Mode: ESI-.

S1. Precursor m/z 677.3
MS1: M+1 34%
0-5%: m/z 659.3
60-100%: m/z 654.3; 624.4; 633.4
Reads as multiply charged ion. Another ion of the same compound would help confirm this. Eluted at 46.9 min. Collision energy 35.

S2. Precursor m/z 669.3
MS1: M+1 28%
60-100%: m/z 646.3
Reads as multiply charged ion. Another ion of the same compound would help confirm this. Eluted at 49.6 min. Collision energy 35.

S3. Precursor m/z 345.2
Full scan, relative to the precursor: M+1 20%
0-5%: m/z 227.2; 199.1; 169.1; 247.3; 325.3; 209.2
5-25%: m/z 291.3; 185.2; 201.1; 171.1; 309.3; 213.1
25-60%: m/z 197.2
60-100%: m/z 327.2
Ion formula probably C18H33O6-. The call may need more than this one scan. Eluted at 61.5 min. Collision energy 35.

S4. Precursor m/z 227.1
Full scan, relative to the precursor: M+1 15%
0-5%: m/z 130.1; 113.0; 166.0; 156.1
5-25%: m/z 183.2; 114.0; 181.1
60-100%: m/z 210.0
Ion formula probably C10H15N2O4-. The call may need more than this one scan. Eluted at 29.7 min. Collision energy 35.

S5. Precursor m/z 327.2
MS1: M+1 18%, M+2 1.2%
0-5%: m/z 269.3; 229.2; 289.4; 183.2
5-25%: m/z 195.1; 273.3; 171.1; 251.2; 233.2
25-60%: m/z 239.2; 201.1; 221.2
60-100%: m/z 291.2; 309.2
Ion formula probably C18H31O5-. The call may need more than this one scan. Eluted at 62.7 min. Collision energy 35.

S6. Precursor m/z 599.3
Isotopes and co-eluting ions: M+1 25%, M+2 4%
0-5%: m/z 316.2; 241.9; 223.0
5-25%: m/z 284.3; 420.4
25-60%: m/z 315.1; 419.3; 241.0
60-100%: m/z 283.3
Ion formula probably C27H52O12P-. The call may need more than this one scan. Eluted at 66.4 min. Collision energy 35.

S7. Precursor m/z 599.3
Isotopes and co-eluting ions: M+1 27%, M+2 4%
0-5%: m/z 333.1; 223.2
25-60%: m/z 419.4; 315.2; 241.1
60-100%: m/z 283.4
Ion formula probably C27H52O12P-. The call may need more than this one scan. Eluted at 70.8 min. Collision energy 35.

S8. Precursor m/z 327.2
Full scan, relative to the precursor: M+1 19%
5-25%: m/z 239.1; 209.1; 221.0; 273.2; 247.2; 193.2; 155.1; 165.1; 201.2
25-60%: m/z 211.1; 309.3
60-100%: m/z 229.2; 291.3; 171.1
Ion formula probably C18H31O5-. The call may need more than this one scan. Eluted at 58.8 min. Collision energy 35.

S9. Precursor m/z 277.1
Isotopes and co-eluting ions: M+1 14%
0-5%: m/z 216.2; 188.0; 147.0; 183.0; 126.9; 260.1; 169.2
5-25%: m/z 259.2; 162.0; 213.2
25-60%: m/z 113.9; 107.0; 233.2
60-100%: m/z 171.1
Ion formula probably C14H17N2O4-. The call may need more than this one scan. Eluted at 28.3 min. Collision energy 35.

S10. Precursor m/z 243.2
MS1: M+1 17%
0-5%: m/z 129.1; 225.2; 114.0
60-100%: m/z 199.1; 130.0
Ion formula probably C12H23N2O3-. The call may need more than this one scan. Eluted at 36.9 min. Collision energy 35.

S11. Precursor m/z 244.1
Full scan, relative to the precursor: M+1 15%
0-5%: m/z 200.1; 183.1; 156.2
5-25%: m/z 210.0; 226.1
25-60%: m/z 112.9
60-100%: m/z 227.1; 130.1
Ion formula probably C10H18N3O4-. The call may need more than this one scan. Eluted at 26.2 min. Collision energy 35.

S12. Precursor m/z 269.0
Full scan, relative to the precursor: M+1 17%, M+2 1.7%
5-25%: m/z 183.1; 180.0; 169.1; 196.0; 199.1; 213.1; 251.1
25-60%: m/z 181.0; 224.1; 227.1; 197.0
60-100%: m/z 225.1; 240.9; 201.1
Ion formula probably C15H9O5-. The call may need more than this one scan. Eluted at 63.1 min. Collision energy 35.

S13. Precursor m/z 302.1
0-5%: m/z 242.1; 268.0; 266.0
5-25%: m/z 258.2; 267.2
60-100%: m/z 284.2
Ion formula probably C12H20N3O6-. The call may need more than this one scan. Eluted at 25.9 min. Collision energy 35.

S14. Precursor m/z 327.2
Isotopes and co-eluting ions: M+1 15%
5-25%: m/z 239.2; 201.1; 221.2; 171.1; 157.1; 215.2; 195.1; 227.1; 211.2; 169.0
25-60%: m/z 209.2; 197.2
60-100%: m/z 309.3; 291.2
Ion formula probably C18H31O5-. The call may need more than this one scan. Eluted at 64.8 min. Collision energy 35.

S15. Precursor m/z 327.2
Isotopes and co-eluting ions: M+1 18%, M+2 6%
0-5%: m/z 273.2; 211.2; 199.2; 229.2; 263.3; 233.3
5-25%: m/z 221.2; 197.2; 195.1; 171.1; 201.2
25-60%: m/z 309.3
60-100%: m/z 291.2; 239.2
Ion formula probably C18H31O5-. The call may need more than this one scan. Eluted at 63.3 min. Collision energy 35.

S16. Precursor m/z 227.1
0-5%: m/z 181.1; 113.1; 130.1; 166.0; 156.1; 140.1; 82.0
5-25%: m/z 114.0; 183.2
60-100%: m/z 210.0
Ion formula probably C11H19N2O3-. The call may need more than this one scan. The spectrum may be mixed. Eluted at 29.9 min. Collision energy 35.

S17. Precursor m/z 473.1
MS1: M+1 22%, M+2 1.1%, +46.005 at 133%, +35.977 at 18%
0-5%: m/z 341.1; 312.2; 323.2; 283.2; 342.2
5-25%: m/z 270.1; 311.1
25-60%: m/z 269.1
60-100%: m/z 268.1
Ion formula probably C23H21O11-. The call may need more than this one scan. Eluted at 53.6 min. Collision energy 35.

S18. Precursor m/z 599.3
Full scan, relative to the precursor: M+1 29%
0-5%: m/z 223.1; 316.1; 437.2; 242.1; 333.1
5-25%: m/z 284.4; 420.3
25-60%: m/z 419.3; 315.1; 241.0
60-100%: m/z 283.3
A weak lead: LPI 18:0, C27H53O12P, [M-H]-. The call may need more than this one scan. Eluted at 66.9 min. Collision energy 35.

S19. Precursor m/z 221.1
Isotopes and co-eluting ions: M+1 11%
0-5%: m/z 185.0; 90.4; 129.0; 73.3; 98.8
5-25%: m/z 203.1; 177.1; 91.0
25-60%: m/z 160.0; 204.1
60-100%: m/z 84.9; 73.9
Ion formula probably C11H13N2O3-. The call may need more than this one scan. Eluted at 28.5 min. Collision energy 35.

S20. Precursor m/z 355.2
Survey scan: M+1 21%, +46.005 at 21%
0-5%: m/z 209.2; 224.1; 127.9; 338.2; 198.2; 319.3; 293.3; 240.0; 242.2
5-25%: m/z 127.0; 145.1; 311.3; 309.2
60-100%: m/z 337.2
Ion formula probably C16H27N4O5-. The call may need more than this one scan. Eluted at 26.5 min. Collision energy 35.

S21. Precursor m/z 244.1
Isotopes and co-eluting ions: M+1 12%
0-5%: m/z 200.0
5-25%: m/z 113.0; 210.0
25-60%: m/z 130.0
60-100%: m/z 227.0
Ion formula probably C10H18N3O4-. The call may need more than this one scan. Eluted at 27.6 min. Collision energy 35.

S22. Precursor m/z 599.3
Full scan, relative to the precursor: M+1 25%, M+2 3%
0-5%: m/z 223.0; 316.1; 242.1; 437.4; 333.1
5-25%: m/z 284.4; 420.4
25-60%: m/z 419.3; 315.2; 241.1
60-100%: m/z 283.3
Ion formula probably C27H52O12P-. The call may need more than this one scan. Eluted at 70.0 min. Collision energy 35.

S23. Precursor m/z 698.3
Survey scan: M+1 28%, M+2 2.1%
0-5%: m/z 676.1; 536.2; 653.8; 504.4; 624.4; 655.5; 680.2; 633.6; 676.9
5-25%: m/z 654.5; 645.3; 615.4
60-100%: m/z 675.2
Reads as multiply charged ion. Another ion of the same compound would help confirm this. Eluted at 52.1 min. Collision energy 35.

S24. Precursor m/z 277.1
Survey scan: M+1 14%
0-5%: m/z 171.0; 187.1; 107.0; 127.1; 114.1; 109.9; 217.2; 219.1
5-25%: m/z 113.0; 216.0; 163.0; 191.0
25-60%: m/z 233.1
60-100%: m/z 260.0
Ion formula probably C13H13N2O5-. The call may need more than this one scan. Eluted at 24.8 min. Collision energy 35.

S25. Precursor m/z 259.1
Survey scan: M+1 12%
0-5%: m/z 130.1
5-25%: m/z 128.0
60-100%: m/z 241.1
Ion formula probably C11H19N2O5-. The call may need more than this one scan. Eluted at 29.7 min. Collision energy 35.

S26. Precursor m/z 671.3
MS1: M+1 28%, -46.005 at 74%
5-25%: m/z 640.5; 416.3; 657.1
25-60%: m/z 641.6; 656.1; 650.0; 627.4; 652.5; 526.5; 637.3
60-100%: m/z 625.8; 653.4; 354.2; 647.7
Reads as multiply charged ion. Another ion of the same compound would help confirm this. Eluted at 46.5 min. Collision energy 35.

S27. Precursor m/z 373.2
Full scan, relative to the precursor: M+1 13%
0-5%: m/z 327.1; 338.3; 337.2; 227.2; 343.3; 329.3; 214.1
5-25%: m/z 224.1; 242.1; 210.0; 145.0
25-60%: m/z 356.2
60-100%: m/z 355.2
Ion formula probably C15H25N4O7-. The call may need more than this one scan. Eluted at 30.1 min. Collision energy 35.

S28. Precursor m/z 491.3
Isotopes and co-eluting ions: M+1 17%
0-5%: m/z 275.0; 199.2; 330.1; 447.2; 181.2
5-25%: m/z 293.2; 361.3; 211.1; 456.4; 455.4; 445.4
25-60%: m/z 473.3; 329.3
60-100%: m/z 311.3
Ion formula probably C24H43O10-. The call may need more than this one scan. Eluted at 56.2 min. Collision energy 35.

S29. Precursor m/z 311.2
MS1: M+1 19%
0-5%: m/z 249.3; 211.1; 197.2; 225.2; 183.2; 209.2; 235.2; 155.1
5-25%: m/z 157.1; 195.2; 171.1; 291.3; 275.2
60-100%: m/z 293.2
Ion formula probably C18H31O4-. The call may need more than this one scan. Eluted at 69.3 min. Collision energy 35.

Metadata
Listed for the study as a whole: food metagenome, blank sample
Mass spectrometer: LTQ-FT (Thermo Fisher Scientific)
Sample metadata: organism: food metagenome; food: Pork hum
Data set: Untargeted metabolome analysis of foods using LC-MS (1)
